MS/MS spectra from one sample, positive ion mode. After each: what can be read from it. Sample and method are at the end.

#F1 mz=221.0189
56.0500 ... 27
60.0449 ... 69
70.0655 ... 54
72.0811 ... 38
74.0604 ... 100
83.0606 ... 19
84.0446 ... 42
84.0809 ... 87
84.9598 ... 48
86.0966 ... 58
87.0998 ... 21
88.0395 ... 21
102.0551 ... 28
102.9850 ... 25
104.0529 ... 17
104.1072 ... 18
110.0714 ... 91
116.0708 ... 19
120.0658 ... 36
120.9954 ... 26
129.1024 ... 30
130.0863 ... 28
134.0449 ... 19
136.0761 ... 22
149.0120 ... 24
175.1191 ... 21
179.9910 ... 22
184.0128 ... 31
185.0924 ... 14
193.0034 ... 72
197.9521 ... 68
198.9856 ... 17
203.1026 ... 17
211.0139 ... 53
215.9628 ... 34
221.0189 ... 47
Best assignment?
Unknown. tR 18 s.

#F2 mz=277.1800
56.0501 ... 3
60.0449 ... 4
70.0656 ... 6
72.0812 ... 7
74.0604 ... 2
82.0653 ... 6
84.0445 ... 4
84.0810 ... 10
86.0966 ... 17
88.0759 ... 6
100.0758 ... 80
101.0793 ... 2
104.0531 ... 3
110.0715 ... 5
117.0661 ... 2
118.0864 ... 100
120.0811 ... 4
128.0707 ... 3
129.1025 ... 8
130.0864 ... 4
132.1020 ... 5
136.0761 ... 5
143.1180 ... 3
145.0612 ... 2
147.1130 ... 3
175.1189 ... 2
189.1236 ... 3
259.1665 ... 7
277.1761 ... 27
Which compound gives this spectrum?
By mass alone: 129.1025 C6H13N2O+, 100.0758 C5H10NO+, 88.0759 C4H10NO+, 86.0966 C5H12N+, 84.0810 C5H10N+, 82.0653 C5H8N+, 72.0812 C4H10N+, 70.0656 C4H8N+. tR 39 s.

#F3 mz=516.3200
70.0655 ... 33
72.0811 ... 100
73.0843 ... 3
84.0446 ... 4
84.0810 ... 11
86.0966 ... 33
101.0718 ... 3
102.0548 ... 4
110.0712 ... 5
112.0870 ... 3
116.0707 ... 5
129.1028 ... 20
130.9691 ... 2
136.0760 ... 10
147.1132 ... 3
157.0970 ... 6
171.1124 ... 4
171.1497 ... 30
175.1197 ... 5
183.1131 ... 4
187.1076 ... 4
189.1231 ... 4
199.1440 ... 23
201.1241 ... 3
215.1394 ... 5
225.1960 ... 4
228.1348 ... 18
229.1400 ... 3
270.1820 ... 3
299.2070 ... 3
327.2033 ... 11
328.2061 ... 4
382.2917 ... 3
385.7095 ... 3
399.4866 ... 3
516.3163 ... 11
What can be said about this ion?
By mass alone: 171.1497 C9H19N2O+, 136.0760 C8H10NO+, 129.1028 C6H13N2O+, 116.0707 C5H10NO2+, 86.0966 C5H12N+, 84.0810 C5H10N+, 72.0811 C4H10N+, 70.0655 C4H8N+. tR 116 s.

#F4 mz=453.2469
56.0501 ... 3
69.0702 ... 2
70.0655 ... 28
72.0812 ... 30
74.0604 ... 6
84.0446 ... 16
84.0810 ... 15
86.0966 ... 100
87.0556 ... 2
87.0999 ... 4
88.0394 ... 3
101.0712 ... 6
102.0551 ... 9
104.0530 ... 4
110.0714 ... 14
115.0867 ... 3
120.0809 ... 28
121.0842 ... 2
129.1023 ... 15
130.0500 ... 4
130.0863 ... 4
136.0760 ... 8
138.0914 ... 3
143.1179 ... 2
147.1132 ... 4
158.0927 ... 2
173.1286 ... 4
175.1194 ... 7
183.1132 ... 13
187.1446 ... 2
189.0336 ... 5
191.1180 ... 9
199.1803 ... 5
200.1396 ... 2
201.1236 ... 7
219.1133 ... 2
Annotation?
By mass alone: 129.1023 C6H13N2O+, 120.0809 C8H10N+, 110.0714 C5H8N3+, 86.0966 C5H12N+, 84.0810 C5H10N+, 84.0446 C4H6NO+, 72.0812 C4H10N+, 70.0655 C4H8N+. tR 158 s.

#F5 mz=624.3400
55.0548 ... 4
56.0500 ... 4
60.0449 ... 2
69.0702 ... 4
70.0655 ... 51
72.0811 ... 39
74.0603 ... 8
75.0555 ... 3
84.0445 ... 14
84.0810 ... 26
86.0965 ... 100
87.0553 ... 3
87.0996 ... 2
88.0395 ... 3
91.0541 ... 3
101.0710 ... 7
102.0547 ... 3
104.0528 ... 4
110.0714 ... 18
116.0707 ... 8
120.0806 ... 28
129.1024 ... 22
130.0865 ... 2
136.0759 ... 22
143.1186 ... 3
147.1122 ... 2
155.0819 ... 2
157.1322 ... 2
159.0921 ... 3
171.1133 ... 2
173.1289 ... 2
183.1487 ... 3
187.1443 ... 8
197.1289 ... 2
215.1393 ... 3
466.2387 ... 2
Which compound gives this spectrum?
By mass alone: 136.0759 C8H10NO+, 129.1024 C6H13N2O+, 120.0806 C8H10N+, 110.0714 C5H8N3+, 86.0965 C5H12N+, 84.0810 C5H10N+, 72.0811 C4H10N+, 70.0655 C4H8N+. tR 228 s.

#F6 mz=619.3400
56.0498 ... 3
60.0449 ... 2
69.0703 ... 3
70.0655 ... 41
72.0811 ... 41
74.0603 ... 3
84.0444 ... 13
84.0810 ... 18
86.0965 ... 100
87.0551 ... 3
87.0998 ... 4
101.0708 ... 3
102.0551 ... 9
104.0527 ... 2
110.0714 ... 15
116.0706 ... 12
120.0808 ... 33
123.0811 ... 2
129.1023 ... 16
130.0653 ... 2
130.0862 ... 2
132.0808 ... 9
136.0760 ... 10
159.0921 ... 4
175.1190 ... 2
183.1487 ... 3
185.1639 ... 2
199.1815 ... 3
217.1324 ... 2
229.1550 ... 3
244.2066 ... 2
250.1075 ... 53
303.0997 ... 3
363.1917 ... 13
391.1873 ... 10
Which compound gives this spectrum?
By mass alone: 129.1023 C6H13N2O+, 120.0808 C8H10N+, 110.0714 C5H8N3+, 86.0965 C5H12N+, 84.0810 C5H10N+, 84.0444 C4H6NO+, 72.0811 C4H10N+, 70.0655 C4H8N+. tR 234 s.

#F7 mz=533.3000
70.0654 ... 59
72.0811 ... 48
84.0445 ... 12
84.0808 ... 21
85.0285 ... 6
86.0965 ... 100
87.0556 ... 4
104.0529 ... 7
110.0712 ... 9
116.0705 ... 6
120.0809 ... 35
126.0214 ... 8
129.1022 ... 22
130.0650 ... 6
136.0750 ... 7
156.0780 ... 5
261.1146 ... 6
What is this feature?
By mass alone: 129.1022 C6H13N2O+, 120.0809 C8H10N+, 110.0712 C5H8N3+, 86.0965 C5H12N+, 84.0808 C5H10N+, 84.0445 C4H6NO+, 72.0811 C4H10N+, 70.0654 C4H8N+. tR 240 s.

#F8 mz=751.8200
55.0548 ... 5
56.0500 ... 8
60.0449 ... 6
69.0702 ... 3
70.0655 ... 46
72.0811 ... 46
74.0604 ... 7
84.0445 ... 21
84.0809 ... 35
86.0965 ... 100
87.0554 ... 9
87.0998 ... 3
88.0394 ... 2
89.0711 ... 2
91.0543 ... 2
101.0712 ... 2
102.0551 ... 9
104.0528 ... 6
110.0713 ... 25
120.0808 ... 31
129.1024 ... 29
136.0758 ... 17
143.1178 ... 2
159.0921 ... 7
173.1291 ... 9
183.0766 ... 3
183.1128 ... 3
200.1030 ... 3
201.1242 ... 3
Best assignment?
By mass alone: 129.1024 C6H13N2O+, 120.0808 C8H10N+, 110.0713 C5H8N3+, 86.0965 C5H12N+, 84.0809 C5H10N+, 84.0445 C4H6NO+, 72.0811 C4H10N+, 70.0655 C4H8N+. tR 255 s.

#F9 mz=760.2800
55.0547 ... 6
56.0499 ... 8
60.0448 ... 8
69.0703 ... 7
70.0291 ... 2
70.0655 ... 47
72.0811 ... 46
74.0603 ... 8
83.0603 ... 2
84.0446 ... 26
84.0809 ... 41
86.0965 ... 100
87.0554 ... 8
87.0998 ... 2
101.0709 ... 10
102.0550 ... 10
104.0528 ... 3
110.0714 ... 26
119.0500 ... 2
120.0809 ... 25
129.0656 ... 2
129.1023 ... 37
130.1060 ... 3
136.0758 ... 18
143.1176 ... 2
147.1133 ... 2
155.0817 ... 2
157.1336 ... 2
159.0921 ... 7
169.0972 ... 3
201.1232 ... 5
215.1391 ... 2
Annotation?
By mass alone: 129.1023 C6H13N2O+, 120.0809 C8H10N+, 110.0714 C5H8N3+, 86.0965 C5H12N+, 84.0809 C5H10N+, 84.0446 C4H6NO+, 72.0811 C4H10N+, 70.0655 C4H8N+. tR 257 s.

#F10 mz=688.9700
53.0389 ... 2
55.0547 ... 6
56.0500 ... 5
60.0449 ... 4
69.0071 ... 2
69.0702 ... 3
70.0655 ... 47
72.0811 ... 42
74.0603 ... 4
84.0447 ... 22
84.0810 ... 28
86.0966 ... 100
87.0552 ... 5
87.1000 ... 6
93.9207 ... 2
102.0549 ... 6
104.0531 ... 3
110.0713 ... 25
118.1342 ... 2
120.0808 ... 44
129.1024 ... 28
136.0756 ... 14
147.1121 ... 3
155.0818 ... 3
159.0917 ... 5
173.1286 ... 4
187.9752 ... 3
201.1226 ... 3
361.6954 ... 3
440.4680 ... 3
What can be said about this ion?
By mass alone: 129.1024 C6H13N2O+, 120.0808 C8H10N+, 110.0713 C5H8N3+, 86.0966 C5H12N+, 84.0810 C5H10N+, 84.0447 C4H6NO+, 72.0811 C4H10N+, 70.0655 C4H8N+. tR 257 s.

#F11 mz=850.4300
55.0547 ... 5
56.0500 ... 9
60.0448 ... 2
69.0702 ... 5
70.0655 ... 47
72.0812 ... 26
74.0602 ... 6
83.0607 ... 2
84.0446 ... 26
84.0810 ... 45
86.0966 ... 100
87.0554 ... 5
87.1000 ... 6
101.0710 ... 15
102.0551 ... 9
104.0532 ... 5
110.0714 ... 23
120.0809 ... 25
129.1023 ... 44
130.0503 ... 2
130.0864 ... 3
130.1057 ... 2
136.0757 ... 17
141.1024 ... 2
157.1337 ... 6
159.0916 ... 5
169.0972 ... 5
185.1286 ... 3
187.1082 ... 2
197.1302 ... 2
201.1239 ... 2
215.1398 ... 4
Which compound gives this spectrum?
By mass alone: 129.1023 C6H13N2O+, 120.0809 C8H10N+, 110.0714 C5H8N3+, 86.0966 C5H12N+, 84.0810 C5H10N+, 84.0446 C4H6NO+, 72.0812 C4H10N+, 70.0655 C4H8N+. tR 259 s.

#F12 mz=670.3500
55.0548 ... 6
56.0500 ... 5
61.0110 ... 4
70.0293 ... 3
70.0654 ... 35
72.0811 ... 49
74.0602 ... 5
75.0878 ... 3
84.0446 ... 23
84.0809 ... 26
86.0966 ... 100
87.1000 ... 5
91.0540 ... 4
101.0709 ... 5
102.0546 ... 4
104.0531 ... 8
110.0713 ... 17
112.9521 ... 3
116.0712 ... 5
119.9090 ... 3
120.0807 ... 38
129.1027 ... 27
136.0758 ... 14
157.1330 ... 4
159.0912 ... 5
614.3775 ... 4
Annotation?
By mass alone: 129.1027 C6H13N2O+, 120.0807 C8H10N+, 110.0713 C5H8N3+, 86.0966 C5H12N+, 84.0809 C5H10N+, 84.0446 C4H6NO+, 72.0811 C4H10N+, 70.0654 C4H8N+. Formula candidates: C40H52N3O2S2+ (score 0.33, explains 97%). tR 260 s.

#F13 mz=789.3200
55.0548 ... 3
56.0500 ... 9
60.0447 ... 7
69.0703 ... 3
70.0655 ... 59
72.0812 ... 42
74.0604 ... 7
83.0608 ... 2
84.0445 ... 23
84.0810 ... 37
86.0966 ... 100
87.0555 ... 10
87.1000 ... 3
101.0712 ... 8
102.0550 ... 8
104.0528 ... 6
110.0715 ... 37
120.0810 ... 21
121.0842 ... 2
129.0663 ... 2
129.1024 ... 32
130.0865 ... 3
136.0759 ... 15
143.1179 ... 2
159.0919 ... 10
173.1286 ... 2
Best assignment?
By mass alone: 129.1024 C6H13N2O+, 120.0810 C8H10N+, 110.0715 C5H8N3+, 86.0966 C5H12N+, 84.0810 C5H10N+, 84.0445 C4H6NO+, 72.0812 C4H10N+, 70.0655 C4H8N+. tR 262 s.

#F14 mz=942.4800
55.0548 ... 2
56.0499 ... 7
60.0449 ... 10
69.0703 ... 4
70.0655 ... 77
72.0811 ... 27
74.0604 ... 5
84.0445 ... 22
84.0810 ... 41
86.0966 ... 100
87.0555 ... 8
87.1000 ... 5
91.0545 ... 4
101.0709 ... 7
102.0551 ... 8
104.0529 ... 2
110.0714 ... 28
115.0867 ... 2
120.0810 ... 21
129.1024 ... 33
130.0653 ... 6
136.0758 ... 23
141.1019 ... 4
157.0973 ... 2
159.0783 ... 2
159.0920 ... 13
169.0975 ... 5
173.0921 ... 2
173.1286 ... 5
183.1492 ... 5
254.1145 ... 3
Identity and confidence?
By mass alone: 136.0758 C8H10NO+, 129.1024 C6H13N2O+, 110.0714 C5H8N3+, 86.0966 C5H12N+, 84.0810 C5H10N+, 84.0445 C4H6NO+, 72.0811 C4H10N+, 70.0655 C4H8N+. tR 265 s.

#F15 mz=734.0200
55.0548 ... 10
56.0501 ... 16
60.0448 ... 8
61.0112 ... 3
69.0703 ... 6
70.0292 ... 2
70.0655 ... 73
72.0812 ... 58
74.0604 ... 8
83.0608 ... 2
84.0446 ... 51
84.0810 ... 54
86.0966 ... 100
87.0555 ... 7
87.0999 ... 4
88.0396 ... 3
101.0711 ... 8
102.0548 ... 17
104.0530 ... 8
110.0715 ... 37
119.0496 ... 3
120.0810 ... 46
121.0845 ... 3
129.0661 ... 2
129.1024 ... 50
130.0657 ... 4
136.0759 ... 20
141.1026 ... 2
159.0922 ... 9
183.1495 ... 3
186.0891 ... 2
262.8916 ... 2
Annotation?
By mass alone: 129.1024 C6H13N2O+, 120.0810 C8H10N+, 110.0715 C5H8N3+, 86.0966 C5H12N+, 84.0810 C5H10N+, 84.0446 C4H6NO+, 72.0812 C4H10N+, 70.0655 C4H8N+. tR 271 s.

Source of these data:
Sample origin: Mus musculus
MS platform: Q Exactive
Sample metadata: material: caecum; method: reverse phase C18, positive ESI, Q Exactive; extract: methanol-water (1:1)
Study: ABX 3D Mouse Plates 1-16
Tags: 3DMouse
